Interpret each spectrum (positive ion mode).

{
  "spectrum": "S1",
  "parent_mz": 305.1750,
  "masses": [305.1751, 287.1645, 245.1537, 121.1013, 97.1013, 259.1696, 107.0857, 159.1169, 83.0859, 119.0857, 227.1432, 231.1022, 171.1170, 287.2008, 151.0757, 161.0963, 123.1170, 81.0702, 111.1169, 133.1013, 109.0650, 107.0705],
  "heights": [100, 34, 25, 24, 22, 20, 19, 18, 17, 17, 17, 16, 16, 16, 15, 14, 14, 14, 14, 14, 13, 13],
  "assignment": ["C18H25O4+ precursor", "C18H23O3+ loss of H2O", "C16H21O2+ loss of C2H4O2", "", "C7H13+", "C17H23O2+ loss of CH2O2", "C8H11+", "C12H15+", "C6H11+", "C9H11+", "C16H19O+ loss of C2H6O3", "C14H15O3+ loss of C4H10O", "C13H15+", "", "C9H11O2+", "C11H13O+", "C9H15+", "C6H9+", "C8H15+", "", "C7H9O+", "C4H11O3+"]
}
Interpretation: The ion is C18H25O4+. This scan alone may not settle the call. Retention 559 s.

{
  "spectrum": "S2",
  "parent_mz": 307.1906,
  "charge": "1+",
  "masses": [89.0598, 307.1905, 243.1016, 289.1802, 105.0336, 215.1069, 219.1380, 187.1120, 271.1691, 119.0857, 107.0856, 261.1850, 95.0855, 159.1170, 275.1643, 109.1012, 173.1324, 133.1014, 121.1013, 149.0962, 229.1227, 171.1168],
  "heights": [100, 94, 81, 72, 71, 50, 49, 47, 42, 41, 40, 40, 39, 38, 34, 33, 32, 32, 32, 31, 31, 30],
  "assignment": ["", "C18H27O4+ precursor", "", "C18H25O3+ loss of H2O", "C7H5O+", "", "C14H19O2+ loss of C4H8O2", "C13H15O+", "C18H23O2+ loss of 2 H2O", "C9H11+", "C8H11+", "C17H25O2+ loss of CH2O2", "C7H11+", "C12H15+", "C17H23O3+ loss of CH4O", "C8H13+", "C13H17+", "", "", "C10H13O+", "C15H17O2+ loss of C3H10O2", "C13H15+"]
}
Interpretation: Likely formula C18H26O4 ([M+H]+, ion C18H27O4+). This scan alone may not settle the call. Retention 566 s.
Structure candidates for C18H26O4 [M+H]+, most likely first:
COC(=O)CCC1(C)C(C)CCC23COC(=O)C2=CCCC31: 0.17
CCC1=C(C)C(O)(C=CC(C)=CC(=O)OC)C(C)(C)CC1=O: 0.05
COC(=O)C12CC3(C)CC(C)(CC(C=C(C)C(=O)O)(C3)C1)C2: 0.04
something else: 0.74

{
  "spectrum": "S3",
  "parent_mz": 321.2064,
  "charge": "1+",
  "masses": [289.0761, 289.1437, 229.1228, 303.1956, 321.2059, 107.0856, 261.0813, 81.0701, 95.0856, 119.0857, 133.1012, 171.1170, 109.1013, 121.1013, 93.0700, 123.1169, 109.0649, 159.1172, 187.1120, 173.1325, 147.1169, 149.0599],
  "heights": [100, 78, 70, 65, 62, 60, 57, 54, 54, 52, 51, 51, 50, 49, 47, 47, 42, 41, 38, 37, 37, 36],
  "assignment": ["", "", "", "C19H27O3+ loss of H2O", "C19H29O4+ precursor", "C8H11+", "", "C6H9+", "C7H11+", "C9H11+", "", "C13H15+", "C8H13+", "", "C7H9+", "C9H15+", "C7H9O+", "C12H15+", "C13H15O+", "C13H17+", "C11H15+", "C9H9O2+"]
}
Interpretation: The ion is C19H29O4+. Retention 579 s.

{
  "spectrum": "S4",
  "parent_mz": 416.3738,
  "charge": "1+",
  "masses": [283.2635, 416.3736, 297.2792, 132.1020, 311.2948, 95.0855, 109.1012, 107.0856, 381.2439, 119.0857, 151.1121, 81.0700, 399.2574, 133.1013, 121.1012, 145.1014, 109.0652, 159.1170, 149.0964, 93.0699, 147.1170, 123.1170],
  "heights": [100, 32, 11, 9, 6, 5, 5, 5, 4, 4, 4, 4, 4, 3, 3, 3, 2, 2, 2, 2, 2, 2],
  "assignment": ["C18H35O2+", "C24H50NO4+ precursor", "C19H37O2+", "C6H14NO2+", "C20H39O2+", "C7H11+", "C8H13+", "C8H11+", "", "", "", "", "", "", "", "", "", "", "", "", "", ""]
}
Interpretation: Tentative composition C24H50NO4+. Retention 613 s.

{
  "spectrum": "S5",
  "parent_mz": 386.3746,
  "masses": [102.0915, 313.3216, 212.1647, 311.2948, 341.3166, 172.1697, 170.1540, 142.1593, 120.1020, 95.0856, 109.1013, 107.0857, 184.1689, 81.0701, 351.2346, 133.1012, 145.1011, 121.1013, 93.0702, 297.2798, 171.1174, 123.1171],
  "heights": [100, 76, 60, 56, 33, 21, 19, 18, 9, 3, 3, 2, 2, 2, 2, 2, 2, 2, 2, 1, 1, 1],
  "assignment": ["C5H12NO+", "C19H41N2O+ loss of C3H7NO", "C12H22NO2+", "C20H39O2+ loss of C2H9N3", "C20H41N2O2+ loss of C2H7N", "C10H22NO+", "C10H20NO+", "C9H20N+", "C5H14NO2+", "", "", "", "", "", "", "", "", "", "", "", "", ""]
}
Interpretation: Tentative composition C22H48N3O2+. This scan alone may not settle the call. Retention 622 s.

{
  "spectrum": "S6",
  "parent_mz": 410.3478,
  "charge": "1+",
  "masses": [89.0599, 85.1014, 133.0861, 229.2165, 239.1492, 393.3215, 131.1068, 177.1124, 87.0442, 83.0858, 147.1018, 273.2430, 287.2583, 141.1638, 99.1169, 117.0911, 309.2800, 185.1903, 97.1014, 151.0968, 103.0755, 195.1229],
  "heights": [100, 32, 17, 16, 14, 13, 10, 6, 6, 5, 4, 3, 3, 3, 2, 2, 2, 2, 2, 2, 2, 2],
  "assignment": ["", "C6H13+", "", "", "C10H23O6+", "C21H45O6+ loss of NH3", "C7H15O2+", "", "C4H7O2+", "C6H11+", "", "", "", "", "", "", "", "", "", "", "", ""]
}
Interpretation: [M+NH4]+ of C21H44O6; a weak lead is 2-[2-[2-[2-(2-undecoxyethoxy)ethoxy]ethoxy]ethoxy]ethanol, CCCCCCCCCCCOCCOCCOCCOCCOCCO or something close to it. Class: Organooxygen compounds. Retention 625 s.

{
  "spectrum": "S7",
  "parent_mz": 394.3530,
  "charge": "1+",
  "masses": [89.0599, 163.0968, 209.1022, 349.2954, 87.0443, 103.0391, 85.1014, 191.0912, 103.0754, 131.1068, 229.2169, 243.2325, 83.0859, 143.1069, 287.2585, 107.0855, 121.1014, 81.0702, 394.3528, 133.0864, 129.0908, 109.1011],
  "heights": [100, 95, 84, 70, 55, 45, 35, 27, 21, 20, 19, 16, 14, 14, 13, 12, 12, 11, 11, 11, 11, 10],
  "assignment": ["", "C7H15O4+", "", "C19H41O5+ loss of C2H7N", "C4H7O2+", "C4H7O3+", "C6H13+", "", "C5H11O2+", "C7H15O2+", "", "", "C6H11+", "C8H15O2+", "", "C8H11+", "", "C6H9+", "C21H48NO5+ precursor", "", "C7H13O2+", "C8H13+"]
}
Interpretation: Likely formula C21H44O5 ([M+NH4]+, ion C21H48NO5+). Retention 628 s.

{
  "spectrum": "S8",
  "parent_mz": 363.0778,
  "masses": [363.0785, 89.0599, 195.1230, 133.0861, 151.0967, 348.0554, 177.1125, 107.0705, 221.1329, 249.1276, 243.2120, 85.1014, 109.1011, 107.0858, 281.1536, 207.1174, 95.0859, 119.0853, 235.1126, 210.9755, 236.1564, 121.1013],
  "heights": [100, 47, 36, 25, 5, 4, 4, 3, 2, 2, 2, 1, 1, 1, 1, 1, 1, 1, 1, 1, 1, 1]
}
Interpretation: Candidate ion formulas, none certain: C10H19O14+, score 0.78. Top candidate: [M+H]+ of C10H18O14. Assuming C10H19O14+: fragments: 151.0967 C6H15O4+, 107.0705 C4H11O3+, 89.0599 C4H9O2+. Retention 630 s.

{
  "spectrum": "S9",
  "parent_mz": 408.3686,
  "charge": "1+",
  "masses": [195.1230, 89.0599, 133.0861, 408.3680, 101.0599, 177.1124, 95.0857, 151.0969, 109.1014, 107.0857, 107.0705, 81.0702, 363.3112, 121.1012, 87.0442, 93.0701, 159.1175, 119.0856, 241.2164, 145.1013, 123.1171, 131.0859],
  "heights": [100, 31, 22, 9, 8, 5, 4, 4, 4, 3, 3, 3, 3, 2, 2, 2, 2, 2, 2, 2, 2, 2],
  "assignment": ["C8H19O5+", "", "", "C22H50NO5+ precursor", "C5H9O2+", "", "C7H11+", "C6H15O4+", "", "", "", "", "", "", "", "", "", "", "", "", "", ""]
}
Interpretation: [M+NH4]+ of C22H46O5; a weak lead is 2-[2-[2-(2-tetradecoxyethoxy)ethoxy]ethoxy]ethanol, CCCCCCCCCCCCCCOCCOCCOCCOCCO or something close to it. Class: Organooxygen compounds. Retention 631 s.
Structure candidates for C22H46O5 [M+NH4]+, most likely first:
2-[2-[2-(2-tetradecoxyethoxy)ethoxy]ethoxy]ethanol, CCCCCCCCCCCCCCOCCOCCOCCOCCO: 0.58
something else: 0.42

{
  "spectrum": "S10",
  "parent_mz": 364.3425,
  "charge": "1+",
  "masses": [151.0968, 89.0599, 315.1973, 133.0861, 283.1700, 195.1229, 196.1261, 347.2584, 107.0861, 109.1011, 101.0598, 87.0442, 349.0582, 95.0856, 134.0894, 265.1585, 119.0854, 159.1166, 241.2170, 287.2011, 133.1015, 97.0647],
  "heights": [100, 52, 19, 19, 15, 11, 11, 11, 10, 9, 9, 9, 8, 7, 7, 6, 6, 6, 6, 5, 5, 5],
  "assignment": ["C6H15O4+", "", "", "", "", "", "", "", "C8H11+", "C8H13+", "C5H9O2+", "C4H7O2+", "", "C7H11+", "", "", "C9H11+", "", "", "", "", "C6H9O+"]
}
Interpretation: Tentative composition C20H46NO4+. This scan alone may not settle the call. Retention 632 s.
Structure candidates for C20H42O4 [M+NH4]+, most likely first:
2-[2-(2-tetradecoxyethoxy)ethoxy]ethanol, CCCCCCCCCCCCCCOCCOCCOCCO: 0.28
2-[2-(2-tetradecan-2-yloxyethoxy)ethoxy]ethanol, CCCCCCCCCCCCC(C)OCCOCCOCCO: 0.04
something else: 0.68

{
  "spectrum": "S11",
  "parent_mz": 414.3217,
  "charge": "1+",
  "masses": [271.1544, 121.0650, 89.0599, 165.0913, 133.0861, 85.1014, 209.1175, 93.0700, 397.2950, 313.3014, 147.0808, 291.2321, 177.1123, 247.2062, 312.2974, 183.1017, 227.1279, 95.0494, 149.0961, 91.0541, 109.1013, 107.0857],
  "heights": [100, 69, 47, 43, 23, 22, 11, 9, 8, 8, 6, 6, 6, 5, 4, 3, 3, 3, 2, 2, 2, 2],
  "assignment": ["C14H23O5+", "C8H9O+", "", "C10H13O2+", "", "C6H13+", "C12H17O3+", "C7H9+", "C23H41O5+ loss of NH3", "", "C10H11O+", "", "", "", "", "", "", "", "", "", "", ""]
}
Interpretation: Likely formula C23H40O5 ([M+NH4]+, ion C23H44NO5+). Retention 633 s.
Structure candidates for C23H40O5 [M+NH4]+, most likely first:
CCCCCCC(C)(C)c1ccc(OCCOCCOCCOCCO)cc1: 0.30
something else: 0.70

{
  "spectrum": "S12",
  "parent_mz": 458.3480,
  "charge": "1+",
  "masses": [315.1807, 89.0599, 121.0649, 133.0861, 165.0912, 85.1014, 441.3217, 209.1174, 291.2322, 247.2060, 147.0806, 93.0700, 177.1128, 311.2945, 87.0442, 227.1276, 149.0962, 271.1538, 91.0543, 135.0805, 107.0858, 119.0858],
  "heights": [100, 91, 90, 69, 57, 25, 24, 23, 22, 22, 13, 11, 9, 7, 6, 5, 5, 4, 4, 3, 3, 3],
  "assignment": ["C16H27O6+", "", "C8H9O+", "", "C10H13O2+", "C6H13+", "C25H45O6+ loss of NH3", "C12H17O3+", "", "C17H27O+", "C10H11O+", "C7H9+", "", "C20H39O2+", "C4H7O2+", "C12H19O4+", "C10H13O+", "C14H23O5+", "", "", "", ""]
}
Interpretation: [M+NH4]+ of C25H44O6; a weak lead is CCCCCCCCCc1ccc(OCCOCCOCCOCCOCCO)cc1 or something close to it. Class: Benzene and substituted derivatives. Retention 634 s.
Structure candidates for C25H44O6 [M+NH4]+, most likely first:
CCCCCCC(C)(C)c1ccc(OCCOCCOCCOCCOCCO)cc1: 0.28
CCCCCCCCCc1ccc(OCCOCCOCCOCCOCCO)cc1: 0.14
something else: 0.58

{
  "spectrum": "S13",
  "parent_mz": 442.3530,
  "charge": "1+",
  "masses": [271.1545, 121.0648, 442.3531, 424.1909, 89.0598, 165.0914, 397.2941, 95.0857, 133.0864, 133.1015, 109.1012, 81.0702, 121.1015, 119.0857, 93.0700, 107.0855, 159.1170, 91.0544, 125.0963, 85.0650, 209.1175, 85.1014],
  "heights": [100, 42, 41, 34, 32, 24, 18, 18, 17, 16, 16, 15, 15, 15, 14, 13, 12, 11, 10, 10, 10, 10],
  "assignment": ["C14H23O5+", "C8H9O+", "C25H48NO5+ precursor", "", "", "C10H13O2+", "", "C7H11+", "", "", "C8H13+", "C6H9+", "", "C9H11+", "C7H9+", "C8H11+", "C12H15+", "C7H7+", "C8H13O+", "C5H9O+", "C12H17O3+", "C6H13+"]
}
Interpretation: Likely formula C25H44O5 ([M+NH4]+, ion C25H48NO5+). Retention 635 s.

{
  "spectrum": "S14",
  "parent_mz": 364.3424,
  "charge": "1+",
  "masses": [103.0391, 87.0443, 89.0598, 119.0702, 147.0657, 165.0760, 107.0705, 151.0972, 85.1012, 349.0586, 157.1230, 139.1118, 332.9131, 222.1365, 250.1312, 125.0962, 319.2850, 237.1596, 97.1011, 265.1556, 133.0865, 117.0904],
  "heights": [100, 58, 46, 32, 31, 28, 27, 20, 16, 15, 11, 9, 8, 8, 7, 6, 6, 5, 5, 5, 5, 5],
  "assignment": ["C4H7O3+", "C4H7O2+", "", "C5H11O3+", "", "", "C4H11O3+", "C6H15O4+", "C6H13+", "", "C9H17O2+", "C9H15O+", "", "", "", "C8H13O+", "C18H39O4+ loss of C2H7N", "", "C7H13+", "", "", "C6H13O2+"]
}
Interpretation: Likely formula C20H42O4 ([M+NH4]+, ion C20H46NO4+). This scan alone may not settle the call. Retention 648 s.

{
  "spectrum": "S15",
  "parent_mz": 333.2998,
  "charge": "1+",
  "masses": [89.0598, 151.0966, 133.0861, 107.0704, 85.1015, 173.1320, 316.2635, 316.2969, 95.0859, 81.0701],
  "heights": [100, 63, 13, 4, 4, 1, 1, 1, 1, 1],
  "assignment": ["", "C6H15O4+", "", "C4H11O3+", "", "", "", "", "", ""]
}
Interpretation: [M+H]+ of C19H40O4; a weak lead is 2-[2-(2-tridecoxyethoxy)ethoxy]ethanol, CCCCCCCCCCCCCOCCOCCOCCO or something close to it. Class: Organooxygen compounds. Retention 656 s.
Structure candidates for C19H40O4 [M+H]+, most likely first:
2-[2-(2-tridecoxyethoxy)ethoxy]ethanol, CCCCCCCCCCCCCOCCOCCOCCO: 0.70
something else: 0.30

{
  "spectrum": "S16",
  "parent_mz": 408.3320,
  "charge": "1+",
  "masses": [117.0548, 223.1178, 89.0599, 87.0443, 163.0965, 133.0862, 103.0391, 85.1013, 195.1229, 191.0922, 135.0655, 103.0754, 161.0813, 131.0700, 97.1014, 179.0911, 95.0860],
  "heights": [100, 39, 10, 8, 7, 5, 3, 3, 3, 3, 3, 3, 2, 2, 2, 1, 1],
  "assignment": ["C5H9O3+", "C9H19O6+", "", "C4H7O2+", "C7H15O4+", "", "", "", "", "", "", "", "", "", "", "", ""]
}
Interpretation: [M+NH4]+ of C21H42O6; probably methyl 2-[2-[2-(2-dodecoxyethoxy)ethoxy]ethoxy]acetate, CCCCCCCCCCCCOCCOCCOCCOCC(=O)OC or a near isomer. Class: Carboxylic acids and derivatives. Retention 660 s.
Structure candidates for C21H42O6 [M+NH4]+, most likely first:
methyl 2-[2-[2-(2-dodecoxyethoxy)ethoxy]ethoxy]acetate, CCCCCCCCCCCCOCCOCCOCCOCC(=O)OC: 0.73
something else: 0.27

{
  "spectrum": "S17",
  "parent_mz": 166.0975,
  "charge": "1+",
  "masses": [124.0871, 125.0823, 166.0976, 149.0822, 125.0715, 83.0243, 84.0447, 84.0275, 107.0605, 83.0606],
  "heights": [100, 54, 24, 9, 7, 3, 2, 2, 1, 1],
  "assignment": ["C6H10N3+ loss of C2H2O", "", "C8H12N3O+ precursor", "", "C6H9N2O+ loss of C2H3N", "", "", "", "", ""]
}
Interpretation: Likely formula C8H11N3O ([M+H]+, ion C8H12N3O+). Retention 714 s.
Structure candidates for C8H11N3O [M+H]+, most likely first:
N-(2,5-dimethylpyrimidin-4-yl)acetamide, CC(=O)Nc1nc(C)ncc1C (in silico): 0.09
CC(=O)Nc1cnc(C)nc1C (in silico): 0.04
CC(=O)Nc1nc(C)cnc1C (in silico): 0.04
something else: 0.83

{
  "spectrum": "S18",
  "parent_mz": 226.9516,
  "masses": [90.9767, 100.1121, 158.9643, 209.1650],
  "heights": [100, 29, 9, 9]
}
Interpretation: Likely inorganic or metal-containing ion. Retention 762 s.

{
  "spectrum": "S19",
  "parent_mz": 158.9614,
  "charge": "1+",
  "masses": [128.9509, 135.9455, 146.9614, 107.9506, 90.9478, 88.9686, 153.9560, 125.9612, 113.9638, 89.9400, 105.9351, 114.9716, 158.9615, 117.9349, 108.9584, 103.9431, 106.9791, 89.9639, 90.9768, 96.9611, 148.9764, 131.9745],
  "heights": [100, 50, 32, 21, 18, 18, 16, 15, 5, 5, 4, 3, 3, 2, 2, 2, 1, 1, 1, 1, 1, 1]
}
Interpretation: Likely inorganic or metal-containing ion. Retention 795 s.

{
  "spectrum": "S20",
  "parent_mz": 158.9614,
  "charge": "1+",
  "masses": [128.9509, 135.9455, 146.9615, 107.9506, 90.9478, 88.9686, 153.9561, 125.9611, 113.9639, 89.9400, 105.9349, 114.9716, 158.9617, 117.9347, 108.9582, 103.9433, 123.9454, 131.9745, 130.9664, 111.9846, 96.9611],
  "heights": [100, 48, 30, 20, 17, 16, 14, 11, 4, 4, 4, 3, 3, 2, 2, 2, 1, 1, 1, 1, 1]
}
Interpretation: Likely inorganic or metal-containing ion. Retention 801 s.

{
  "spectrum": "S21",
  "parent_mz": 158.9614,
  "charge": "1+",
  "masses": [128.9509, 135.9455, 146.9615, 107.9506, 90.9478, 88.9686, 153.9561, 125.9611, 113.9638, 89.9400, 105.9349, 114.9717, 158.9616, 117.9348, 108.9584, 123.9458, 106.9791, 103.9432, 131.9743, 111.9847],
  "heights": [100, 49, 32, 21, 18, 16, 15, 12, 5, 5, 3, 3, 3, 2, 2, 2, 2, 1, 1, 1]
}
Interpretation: Likely inorganic or metal-containing ion. Retention 806 s.

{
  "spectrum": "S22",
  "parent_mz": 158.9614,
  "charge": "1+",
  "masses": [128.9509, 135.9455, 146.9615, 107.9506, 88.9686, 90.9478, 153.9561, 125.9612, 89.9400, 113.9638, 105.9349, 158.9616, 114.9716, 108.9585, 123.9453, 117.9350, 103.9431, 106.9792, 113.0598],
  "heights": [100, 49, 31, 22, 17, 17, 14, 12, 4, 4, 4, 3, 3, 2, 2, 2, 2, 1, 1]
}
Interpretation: Likely inorganic or metal-containing ion. Retention 811 s.

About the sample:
Source given for the study: Ocean Environmental Samples
Acquired on: Q Exactive
Method: Q Exactive
Project: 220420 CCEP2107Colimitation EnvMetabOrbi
Keywords: Ocean
